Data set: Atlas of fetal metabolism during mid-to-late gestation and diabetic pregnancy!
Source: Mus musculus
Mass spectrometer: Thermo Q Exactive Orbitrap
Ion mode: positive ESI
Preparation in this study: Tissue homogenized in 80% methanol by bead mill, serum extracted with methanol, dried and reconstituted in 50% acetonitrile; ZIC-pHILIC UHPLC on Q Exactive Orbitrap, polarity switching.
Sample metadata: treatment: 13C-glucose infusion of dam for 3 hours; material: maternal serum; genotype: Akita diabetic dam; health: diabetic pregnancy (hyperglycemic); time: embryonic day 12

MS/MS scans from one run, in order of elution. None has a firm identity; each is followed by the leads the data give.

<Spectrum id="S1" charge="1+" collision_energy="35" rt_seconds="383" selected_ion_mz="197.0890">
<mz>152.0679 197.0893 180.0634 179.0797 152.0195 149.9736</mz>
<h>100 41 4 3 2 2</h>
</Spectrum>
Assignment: C7H14N2NaO3+; most likely C7H14N2O3 as [M+Na]+. No structure assigned. A better scan would help confirm this. Estimated probability 0.87.
Chance of each structure for C7H14N2O3 [M+Na]+: 16% N-epsilon-Formyl-L-lysine, NC(CCCCNC=O)C(=O)O | 84% not listed
Assigned peaks: m/z 152.0679 C6H11NNaO2+ (loss of CH3NO) | m/z 197.0893 precursor

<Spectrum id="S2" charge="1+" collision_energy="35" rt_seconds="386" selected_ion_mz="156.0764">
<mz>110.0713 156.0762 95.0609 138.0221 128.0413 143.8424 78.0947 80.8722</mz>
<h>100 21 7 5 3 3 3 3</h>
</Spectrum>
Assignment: [M+H]+ of C6H9N3O2; best candidate, uncertain: histidine, NC(Cc1c[nH]cn1)C(=O)O. Estimated probability 0.53.
Chance of each structure for C6H9N3O2 [M+H]+: 53% histidine, NC(Cc1c[nH]cn1)C(=O)O | 47% not listed
Assigned peaks: m/z 95.0609 C5H7N2+ (loss of CH3NO2) | m/z 110.0713 C5H8N3+ (loss of CH2O2) | m/z 156.0762 precursor

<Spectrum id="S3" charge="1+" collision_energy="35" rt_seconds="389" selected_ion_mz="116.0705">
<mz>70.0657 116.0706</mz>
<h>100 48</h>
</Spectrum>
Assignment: Likely Proline, O=C(O)C1CCCN1 (C5H9NO2, [M+H]+). A better scan would help confirm this. Estimated probability 0.84.
Chance of each structure for C5H9NO2 [M+H]+: 84% Proline, O=C(O)C1CCCN1 | 16% not listed
Assigned peaks: m/z 70.0657 C4H8N+ pyrrolinium (proline/pyrrolidine immonium) | m/z 116.0706 precursor

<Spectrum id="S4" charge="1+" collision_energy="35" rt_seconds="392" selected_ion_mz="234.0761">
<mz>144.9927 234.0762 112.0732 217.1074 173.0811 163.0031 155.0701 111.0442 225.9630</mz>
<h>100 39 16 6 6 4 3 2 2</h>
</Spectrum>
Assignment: [M+Na]+ of C7H17NO4S; best candidate, uncertain: C[N+](C)(CCO)CCCS(=O)(=O)[O-]. Likely class: Organic sulfonic acids and derivatives. Estimated probability 0.59.
Chance of each structure for C7H17NO4S [M+Na]+: 59% C[N+](C)(CCO)CCCS(=O)(=O)[O-] | 41% not listed
Assigned peaks: m/z 112.0732 C4H11NNaO+ | m/z 144.9927 C3H6NaO3S+ (loss of C4H11NO) | m/z 234.0762 precursor

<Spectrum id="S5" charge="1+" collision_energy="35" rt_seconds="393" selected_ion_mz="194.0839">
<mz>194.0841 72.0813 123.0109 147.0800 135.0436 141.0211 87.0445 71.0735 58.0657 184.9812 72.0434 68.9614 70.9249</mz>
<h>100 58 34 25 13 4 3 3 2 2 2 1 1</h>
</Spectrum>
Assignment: Ion formula probably C7H16NO3S+. Estimated probability 0.77.
Assigned peaks: m/z 72.0813 C4H10N+ | m/z 87.0445 C4H7O2+ | m/z 123.0109 C3H7O3S+ (loss of C4H9N) | m/z 194.0841 precursor

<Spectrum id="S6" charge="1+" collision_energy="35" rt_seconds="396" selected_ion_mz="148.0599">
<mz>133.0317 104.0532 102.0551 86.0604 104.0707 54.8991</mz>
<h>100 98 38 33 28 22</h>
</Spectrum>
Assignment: C5H10NO4+; most likely C5H9NO4 as [M+H]+. No structure assigned. Much of the strong signal is not assigned to this ion.

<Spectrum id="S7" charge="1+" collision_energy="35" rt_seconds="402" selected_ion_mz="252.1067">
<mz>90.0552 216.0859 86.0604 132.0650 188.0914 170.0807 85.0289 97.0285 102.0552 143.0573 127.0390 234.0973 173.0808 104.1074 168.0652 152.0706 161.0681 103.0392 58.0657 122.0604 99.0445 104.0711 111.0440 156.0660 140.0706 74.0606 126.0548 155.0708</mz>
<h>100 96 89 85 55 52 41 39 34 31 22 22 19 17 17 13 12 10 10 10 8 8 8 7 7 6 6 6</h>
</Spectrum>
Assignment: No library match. Formula: undetermined. Mass differences fit H2O to 234.0973, 2 H2O to 216.0859, CH2O2 + H2O to 188.0914, C6H10O5 to 90.0552. Small ions: 132.0650 C5H10NO3+, 122.0604 C7H8NO+, 104.1074 C5H14NO+, 104.0711 C4H10NO2+, 103.0392 C4H7O3+, 102.0552 C4H8NO2+, 99.0445 C5H7O2+, 90.0552 C3H8NO2+, 86.0604 C4H8NO+, 85.0289 C4H5O2+, 74.0606 C3H8NO+, 58.0657 C3H8N+.

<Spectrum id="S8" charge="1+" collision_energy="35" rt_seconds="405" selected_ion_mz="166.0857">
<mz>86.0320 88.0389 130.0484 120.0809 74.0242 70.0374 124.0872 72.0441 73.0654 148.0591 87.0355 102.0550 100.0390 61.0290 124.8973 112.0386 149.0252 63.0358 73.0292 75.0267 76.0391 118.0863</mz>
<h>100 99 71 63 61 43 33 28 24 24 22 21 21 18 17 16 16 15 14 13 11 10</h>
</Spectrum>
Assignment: C9H12NO2+; most likely C9H11NO2 as [M+H]+. No structure assigned. Estimated probability 0.79. The spectrum may be mixed.
Chance of each structure for C9H11NO2 [M+H]+: 27% Phenylalanine, NC(Cc1ccccc1)C(=O)O | 73% not listed
Assigned peaks: m/z 61.0290 C2H5O2+ | m/z 72.0441 C3H6NO+ (loss of C6H6O) | m/z 73.0292 C3H5O2+ (loss of C6H7N) | m/z 73.0654 C4H9O+ (loss of C5H3NO) | m/z 74.0242 C2H4NO2+ (loss of C7H8) | m/z 76.0391 C2H6NO2+ (loss of C7H6) | m/z 88.0389 C3H6NO2+ (loss of C6H6) | m/z 100.0390 C4H6NO2+ (loss of C5H6) | m/z 102.0550 C4H8NO2+ (loss of C5H4) | m/z 112.0386 C5H6NO2+ (loss of C4H6) | m/z 120.0809 C8H10N+ (loss of CH2O2)

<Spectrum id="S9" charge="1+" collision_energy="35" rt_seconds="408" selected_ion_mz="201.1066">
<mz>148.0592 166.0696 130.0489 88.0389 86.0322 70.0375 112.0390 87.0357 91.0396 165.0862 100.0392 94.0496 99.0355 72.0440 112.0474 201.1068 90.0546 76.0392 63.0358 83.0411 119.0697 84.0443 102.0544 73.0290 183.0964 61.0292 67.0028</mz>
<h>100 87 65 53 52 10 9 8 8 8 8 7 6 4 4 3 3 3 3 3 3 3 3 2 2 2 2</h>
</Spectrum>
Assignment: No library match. Formula: undetermined. Mass differences fit H2O + NH3 to 166.0696.

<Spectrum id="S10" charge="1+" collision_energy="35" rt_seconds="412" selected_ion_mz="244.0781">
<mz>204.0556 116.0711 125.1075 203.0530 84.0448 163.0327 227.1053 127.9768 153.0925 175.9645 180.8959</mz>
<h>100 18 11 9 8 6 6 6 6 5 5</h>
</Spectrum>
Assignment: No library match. Formula: undetermined. Small ions: 116.0711 C5H10NO2+, 84.0448 C4H6NO+.

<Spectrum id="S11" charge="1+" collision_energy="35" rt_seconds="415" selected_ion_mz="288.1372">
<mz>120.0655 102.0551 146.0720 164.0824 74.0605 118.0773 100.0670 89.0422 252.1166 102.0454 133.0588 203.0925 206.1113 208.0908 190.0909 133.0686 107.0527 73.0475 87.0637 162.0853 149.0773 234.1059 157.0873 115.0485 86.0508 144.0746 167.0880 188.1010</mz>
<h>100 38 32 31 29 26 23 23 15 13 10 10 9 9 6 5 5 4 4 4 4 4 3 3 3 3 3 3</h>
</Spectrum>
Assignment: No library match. Formula candidates: C12H22N3O3S+ 0.68. Top candidate: [M+H]+ of C12H21N3O3S. Assuming C12H22N3O3S+: assigned ions: 252.1166 C12H18N3OS+, 208.0908 C10H14N3S+, 164.0824 C8H10N3O+, 146.0720 C8H8N3+, 133.0686 C6H13OS+, 120.0655 C4H10NO3+, 107.0527 C4H11OS+, 102.0551 C4H8NO2+, 89.0422 C4H9S+, 74.0605 C3H8NO+. Mass differences fit 2 H2O to 252.1166.

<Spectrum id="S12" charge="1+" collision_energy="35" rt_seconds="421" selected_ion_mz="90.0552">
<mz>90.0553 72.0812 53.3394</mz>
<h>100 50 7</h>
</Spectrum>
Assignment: The ion is C3H8NO2+. A better scan would help confirm this.

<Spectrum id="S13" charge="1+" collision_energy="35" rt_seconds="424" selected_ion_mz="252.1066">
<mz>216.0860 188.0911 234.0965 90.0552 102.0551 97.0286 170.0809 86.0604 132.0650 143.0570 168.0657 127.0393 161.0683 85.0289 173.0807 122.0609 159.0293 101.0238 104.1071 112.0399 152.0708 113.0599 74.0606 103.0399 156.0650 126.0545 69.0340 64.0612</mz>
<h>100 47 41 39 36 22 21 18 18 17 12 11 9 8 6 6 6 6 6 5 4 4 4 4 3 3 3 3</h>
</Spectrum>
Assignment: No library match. Formula: undetermined. Mass differences fit H2O to 234.0965, 2 H2O to 216.0860, CH2O2 + H2O to 188.0911, C6H10O5 to 90.0552. Small ions: 132.0650 C5H10NO3+, 122.0609 C7H8NO+, 112.0399 C5H6NO2+, 104.1071 C5H14NO+, 102.0551 C4H8NO2+, 101.0238 C4H5O3+, 90.0552 C3H8NO2+, 86.0604 C4H8NO+, 85.0289 C4H5O2+.

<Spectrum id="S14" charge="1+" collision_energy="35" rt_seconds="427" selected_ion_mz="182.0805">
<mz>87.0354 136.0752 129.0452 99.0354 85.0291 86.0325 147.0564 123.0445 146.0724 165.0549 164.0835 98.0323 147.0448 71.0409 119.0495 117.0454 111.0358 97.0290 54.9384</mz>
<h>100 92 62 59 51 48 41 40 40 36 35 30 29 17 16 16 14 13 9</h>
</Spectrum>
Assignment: The ion is C9H12NO3+. Much of the strong signal is not assigned to this ion. The spectrum may be mixed.

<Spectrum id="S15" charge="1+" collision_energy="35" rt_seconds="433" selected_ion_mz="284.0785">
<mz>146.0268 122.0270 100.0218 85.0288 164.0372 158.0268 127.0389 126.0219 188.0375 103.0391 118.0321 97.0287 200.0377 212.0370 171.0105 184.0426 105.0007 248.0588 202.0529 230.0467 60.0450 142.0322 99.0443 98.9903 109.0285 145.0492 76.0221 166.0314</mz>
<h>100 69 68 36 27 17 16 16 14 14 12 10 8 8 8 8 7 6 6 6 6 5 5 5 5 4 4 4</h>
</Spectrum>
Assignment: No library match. Formula: undetermined. Mass differences fit C6H10O5 to 122.0270. Small ions: 103.0391 C4H7O3+, 85.0288 C4H5O2+, 60.0450 C2H6NO+.

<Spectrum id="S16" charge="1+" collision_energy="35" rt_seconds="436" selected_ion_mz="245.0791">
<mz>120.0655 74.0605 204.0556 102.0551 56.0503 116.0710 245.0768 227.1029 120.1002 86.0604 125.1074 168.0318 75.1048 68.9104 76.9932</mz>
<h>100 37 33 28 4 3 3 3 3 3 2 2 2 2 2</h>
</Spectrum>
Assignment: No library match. Formula: undetermined. Small ions: 120.0655 C4H10NO3+, 102.0551 C4H8NO2+, 74.0605 C3H8NO+.

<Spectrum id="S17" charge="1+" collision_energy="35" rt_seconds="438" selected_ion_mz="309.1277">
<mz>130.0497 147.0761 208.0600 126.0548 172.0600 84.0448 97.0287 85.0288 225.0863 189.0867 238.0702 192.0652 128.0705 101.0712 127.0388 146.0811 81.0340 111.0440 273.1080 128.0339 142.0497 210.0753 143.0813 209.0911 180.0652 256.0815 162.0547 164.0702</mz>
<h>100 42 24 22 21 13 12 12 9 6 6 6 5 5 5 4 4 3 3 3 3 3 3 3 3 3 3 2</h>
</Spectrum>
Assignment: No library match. Formula: undetermined. Mass differences fit C6H10O5 to 147.0761. Small ions: 147.0761 C5H11N2O3+, 130.0497 C5H8NO3+, 101.0712 C4H9N2O+, 85.0288 C4H5O2+, 84.0448 C4H6NO+.

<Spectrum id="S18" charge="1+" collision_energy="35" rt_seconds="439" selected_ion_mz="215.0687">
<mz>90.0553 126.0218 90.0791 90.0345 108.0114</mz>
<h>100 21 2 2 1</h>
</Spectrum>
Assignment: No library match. Formula candidates: C5H15N2O5S+ 0.11. Small ions: 90.0553 C3H8NO2+.

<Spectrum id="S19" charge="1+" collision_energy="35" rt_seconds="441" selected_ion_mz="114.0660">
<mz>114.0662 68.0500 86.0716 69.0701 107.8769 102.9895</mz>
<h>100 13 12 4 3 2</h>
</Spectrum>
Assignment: C4H8N3O+; most likely C4H7N3O as [M+H]+. No structure assigned.
